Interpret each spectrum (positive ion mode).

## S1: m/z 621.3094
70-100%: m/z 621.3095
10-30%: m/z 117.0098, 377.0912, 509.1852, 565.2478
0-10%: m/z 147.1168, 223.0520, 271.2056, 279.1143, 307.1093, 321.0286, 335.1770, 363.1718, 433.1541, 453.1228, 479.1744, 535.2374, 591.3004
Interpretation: C33H51O7P2+; most likely C33H50O7P2 as [M+H]+. No structure assigned. This scan alone may not settle the call. RT 12.8 min.
Peak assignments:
- 621.3095 = precursor
- 591.3004 = C32H49O6P2+ (loss of CH2O)
- 565.2478 = C29H43O7P2+ (loss of C4H8)
- 535.2374 = C28H41O6P2+ (loss of C5H10O)
- 509.1852 = C25H35O7P2+
- 479.1744 = C24H33O6P2+
- 453.1228 = C21H27O7P2+
- 433.1541 = C19H31O7P2+
- 377.0912 = C15H23O7P2+
- 363.1718 = C20H28O4P+
- 335.1770 = C19H28O3P+
- 321.0286 = C11H15O7P2+
- 307.1093 = C16H20O4P+
- 279.1143 = C15H20O3P+
- 271.2056 = C19H27O+
- 223.0520 = C11H12O3P+
- 147.1168 = C11H15+
Structure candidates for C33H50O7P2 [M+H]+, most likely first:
- CC(C)(C)c1ccc(OP2OCC3(CO2)COP(=O)(Oc2ccc(C(C)(C)C)cc2C(C)(C)C)OC3)c(C(C)(C)C)c1 (0.26)
- CC(C)(C)c1ccc(OP2(=O)OCC3(CO2)COP(=O)(c2ccc(C(C)(C)C)cc2C(C)(C)C)OC3)c(C(C)(C)C)c1 (in silico) (0.03)
- not listed (0.71)

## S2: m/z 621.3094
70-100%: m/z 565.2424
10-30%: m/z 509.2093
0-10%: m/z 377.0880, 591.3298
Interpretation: Ion formula probably C33H51O7P2+. This scan alone may not settle the call. RT 12.8 min.

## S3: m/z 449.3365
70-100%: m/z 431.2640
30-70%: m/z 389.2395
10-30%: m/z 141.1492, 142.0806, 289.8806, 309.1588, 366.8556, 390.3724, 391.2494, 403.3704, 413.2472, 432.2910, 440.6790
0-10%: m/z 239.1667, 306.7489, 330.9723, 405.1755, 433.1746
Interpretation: Ion formula probably C26H45N2O4+. This scan alone may not settle the call. Much of the strong signal is not assigned to this ion. RT 12.8 min.

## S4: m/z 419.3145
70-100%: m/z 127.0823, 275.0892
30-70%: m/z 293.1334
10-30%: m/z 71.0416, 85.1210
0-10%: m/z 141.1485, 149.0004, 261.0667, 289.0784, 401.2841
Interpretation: Composition C26H43O4+; not identified further. This scan alone may not settle the call. Much of the strong signal is not assigned to this ion. RT 12.9 min.

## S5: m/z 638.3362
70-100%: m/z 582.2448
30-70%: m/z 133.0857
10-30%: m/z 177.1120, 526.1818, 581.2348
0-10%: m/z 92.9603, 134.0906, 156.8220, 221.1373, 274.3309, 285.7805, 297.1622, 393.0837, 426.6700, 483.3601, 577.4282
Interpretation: Ion formula probably C33H54NO7P2+. Another ion of the same compound would help confirm this. Much of the strong signal is not assigned to this ion. RT 12.9 min.

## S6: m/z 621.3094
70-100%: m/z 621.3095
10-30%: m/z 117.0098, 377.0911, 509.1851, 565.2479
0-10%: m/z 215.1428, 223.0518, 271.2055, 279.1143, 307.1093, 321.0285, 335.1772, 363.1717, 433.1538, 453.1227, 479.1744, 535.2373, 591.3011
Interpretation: Tentatively CC(C)(C)c1ccc(OP2OCC3(CO2)COP(=O)(Oc2ccc(C(C)(C)C)cc2C(C)(C)C)OC3)c(C(C)(C)C)c1 (C33H50O7P2, [M+H]+). RT 12.9 min.
Peak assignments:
- 621.3095 = precursor
- 591.3011 = C32H49O6P2+ (loss of CH2O)
- 565.2479 = C29H43O7P2+ (loss of C4H8)
- 535.2373 = C28H41O6P2+ (loss of C5H10O)
- 509.1851 = C25H35O7P2+
- 479.1744 = C24H33O6P2+
- 453.1227 = C21H27O7P2+
- 433.1538 = C19H31O7P2+
- 377.0911 = C15H23O7P2+
- 363.1717 = C20H28O4P+
- 335.1772 = C19H28O3P+
- 321.0285 = C11H15O7P2+
- 307.1093 = C16H20O4P+
- 279.1143 = C15H20O3P+
- 271.2055 = C19H27O+
- 223.0518 = C11H12O3P+
- 215.1428 = C15H19O+
Structure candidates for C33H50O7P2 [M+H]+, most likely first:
- CC(C)(C)c1ccc(OP2OCC3(CO2)COP(=O)(Oc2ccc(C(C)(C)C)cc2C(C)(C)C)OC3)c(C(C)(C)C)c1 (0.55)
- not listed (0.45)

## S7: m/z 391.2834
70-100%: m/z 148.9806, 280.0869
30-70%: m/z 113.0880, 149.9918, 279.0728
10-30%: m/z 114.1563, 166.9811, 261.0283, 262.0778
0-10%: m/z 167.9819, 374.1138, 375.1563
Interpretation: Ion formula probably C24H39O4+. This scan alone may not settle the call. Much of the strong signal is not assigned to this ion. RT 13.0 min.

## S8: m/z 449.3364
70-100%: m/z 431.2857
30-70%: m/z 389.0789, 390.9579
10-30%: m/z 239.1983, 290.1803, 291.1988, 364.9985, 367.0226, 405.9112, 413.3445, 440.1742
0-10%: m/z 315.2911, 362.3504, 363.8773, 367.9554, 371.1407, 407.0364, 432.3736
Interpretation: Ion formula probably C26H45N2O4+. This scan alone may not settle the call. Much of the strong signal is not assigned to this ion. RT 13.0 min.

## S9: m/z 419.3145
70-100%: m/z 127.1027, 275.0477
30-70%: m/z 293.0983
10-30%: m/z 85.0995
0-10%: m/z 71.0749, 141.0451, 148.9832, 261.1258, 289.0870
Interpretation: Composition C26H43O4+; not identified further. This scan alone may not settle the call. Much of the strong signal is not assigned to this ion. RT 13.1 min.

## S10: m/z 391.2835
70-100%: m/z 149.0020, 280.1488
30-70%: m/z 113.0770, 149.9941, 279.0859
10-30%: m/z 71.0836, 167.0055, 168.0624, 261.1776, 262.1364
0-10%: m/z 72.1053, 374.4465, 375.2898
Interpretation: Ion formula probably C24H39O4+. This scan alone may not settle the call. Much of the strong signal is not assigned to this ion. RT 13.2 min.

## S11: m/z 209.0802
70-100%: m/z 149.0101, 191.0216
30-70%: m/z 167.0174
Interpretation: Ion formula probably C11H13O4+. This scan alone may not settle the call. Much of the strong signal is not assigned to this ion. RT 13.3 min.

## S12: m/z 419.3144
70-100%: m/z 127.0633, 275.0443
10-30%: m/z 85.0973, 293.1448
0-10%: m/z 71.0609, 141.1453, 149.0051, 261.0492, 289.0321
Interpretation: Composition C26H43O4+; not identified further. This scan alone may not settle the call. Much of the strong signal is not assigned to this ion. RT 13.5 min.

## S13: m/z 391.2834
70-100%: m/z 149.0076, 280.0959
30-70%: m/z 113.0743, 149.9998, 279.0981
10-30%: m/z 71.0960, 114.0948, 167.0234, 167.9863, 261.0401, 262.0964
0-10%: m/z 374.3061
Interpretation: Ion formula probably C24H39O4+. This scan alone may not settle the call. Much of the strong signal is not assigned to this ion. RT 13.5 min.

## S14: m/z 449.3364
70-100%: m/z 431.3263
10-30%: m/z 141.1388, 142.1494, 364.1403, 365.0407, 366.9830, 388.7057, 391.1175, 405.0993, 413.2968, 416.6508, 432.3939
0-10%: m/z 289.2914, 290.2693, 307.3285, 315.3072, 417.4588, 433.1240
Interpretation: Ion formula probably C26H45N2O4+. RT 13.6 min.

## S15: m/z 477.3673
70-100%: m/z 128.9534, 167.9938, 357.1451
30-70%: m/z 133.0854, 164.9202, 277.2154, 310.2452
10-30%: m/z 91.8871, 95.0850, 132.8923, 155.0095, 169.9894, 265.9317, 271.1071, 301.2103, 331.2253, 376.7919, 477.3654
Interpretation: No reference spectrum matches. No confident formula. Small ions: 133.0854 C6H13O3+, 95.0850 C7H11+. Commonly read as 133.0854 (polyethylene glycol unit), though other structures fit. RT 13.6 min.

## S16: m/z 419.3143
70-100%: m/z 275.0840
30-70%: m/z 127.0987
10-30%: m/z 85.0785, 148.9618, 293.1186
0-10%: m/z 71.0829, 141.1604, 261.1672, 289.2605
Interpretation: Composition C26H43O4+; not identified further. This scan alone may not settle the call. Much of the strong signal is not assigned to this ion. RT 13.7 min.

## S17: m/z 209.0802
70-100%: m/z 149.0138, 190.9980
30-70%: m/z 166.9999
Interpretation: Composition C11H13O4+; not identified further. This scan alone may not settle the call. Much of the strong signal is not assigned to this ion. RT 13.8 min.

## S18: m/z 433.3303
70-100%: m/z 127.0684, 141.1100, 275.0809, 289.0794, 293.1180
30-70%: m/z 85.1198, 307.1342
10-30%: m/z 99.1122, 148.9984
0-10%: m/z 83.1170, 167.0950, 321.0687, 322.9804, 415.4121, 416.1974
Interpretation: Ion formula probably C27H45O4+. This scan alone may not settle the call. Much of the strong signal is not assigned to this ion. RT 14.0 min.

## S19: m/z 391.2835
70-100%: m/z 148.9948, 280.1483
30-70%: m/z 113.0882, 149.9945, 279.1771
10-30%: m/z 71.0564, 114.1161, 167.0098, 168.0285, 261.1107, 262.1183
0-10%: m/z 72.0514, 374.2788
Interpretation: Ion formula probably C24H39O4+. This scan alone may not settle the call. Much of the strong signal is not assigned to this ion. RT 14.0 min.

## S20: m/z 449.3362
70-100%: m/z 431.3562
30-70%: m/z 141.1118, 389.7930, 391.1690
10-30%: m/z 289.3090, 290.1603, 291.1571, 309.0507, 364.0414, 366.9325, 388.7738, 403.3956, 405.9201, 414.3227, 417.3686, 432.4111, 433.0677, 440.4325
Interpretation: Ion formula probably C26H45N2O4+. This scan alone may not settle the call. Much of the strong signal is not assigned to this ion. RT 14.0 min.

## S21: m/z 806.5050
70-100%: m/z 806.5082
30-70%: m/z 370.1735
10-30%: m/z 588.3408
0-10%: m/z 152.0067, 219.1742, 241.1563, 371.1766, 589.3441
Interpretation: [M+Na]+ of C48H69N3O6; a weak lead is CC(C)Cc1cc(Cn2c(=O)n(Cc3cc(CC(C)C)c(O)c(C(C)(C)C)c3)c(=O)n(Cc3cc(CC(C)C)c(O)c(C(C)(C)C)c3)c2=O)cc(C(C)(C)C)c1O or something close to it. RT 14.1 min.
Peak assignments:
- 806.5082 = precursor
- 370.1735 = C18H25N3NaO4+
- 241.1563 = C15H22NaO+
- 219.1742 = C15H23O+
- 152.0067 = C3H3N3NaO3+
Structure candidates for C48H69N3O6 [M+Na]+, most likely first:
- Irganox 3114, CC(C)(C)c1cc(Cn2c(=O)n(Cc3cc(C(C)(C)C)c(O)c(C(C)(C)C)c3)c(=O)n(Cc3cc(C(C)(C)C)c(O)c(C(C)(C)C)c3)c2=O)cc(C(C)(C)C)c1O (0.30)
- CC(C)Cc1cc(Cn2c(=O)n(Cc3cc(CC(C)C)c(O)c(C(C)(C)C)c3)c(=O)n(Cc3cc(CC(C)C)c(O)c(C(C)(C)C)c3)c2=O)cc(C(C)(C)C)c1O (0.03)
- not listed (0.67)

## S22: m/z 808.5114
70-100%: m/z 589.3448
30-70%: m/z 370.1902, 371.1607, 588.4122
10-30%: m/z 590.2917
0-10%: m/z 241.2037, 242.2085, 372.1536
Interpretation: Ion formula probably C48H69N3NaO6+. The selected precursor is its M+2 isotope peak. RT 14.2 min.

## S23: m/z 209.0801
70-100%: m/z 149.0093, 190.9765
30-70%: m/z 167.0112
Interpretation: Ion formula probably C11H13O4+. Much of the strong signal is not assigned to this ion. RT 14.2 min.

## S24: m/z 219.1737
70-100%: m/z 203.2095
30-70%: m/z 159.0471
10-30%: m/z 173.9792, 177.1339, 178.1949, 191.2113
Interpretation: Composition C15H23O+; not identified further. This scan alone may not settle the call. Much of the strong signal is not assigned to this ion. RT 14.3 min.

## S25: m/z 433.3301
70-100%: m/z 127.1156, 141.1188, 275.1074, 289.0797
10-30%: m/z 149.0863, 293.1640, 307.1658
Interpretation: Ion formula probably C27H45O4+. This scan alone may not settle the call. Much of the strong signal is not assigned to this ion. RT 14.3 min.

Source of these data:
Organism: Homo sapiens
Acquired on: LTQ Velos ETD
Run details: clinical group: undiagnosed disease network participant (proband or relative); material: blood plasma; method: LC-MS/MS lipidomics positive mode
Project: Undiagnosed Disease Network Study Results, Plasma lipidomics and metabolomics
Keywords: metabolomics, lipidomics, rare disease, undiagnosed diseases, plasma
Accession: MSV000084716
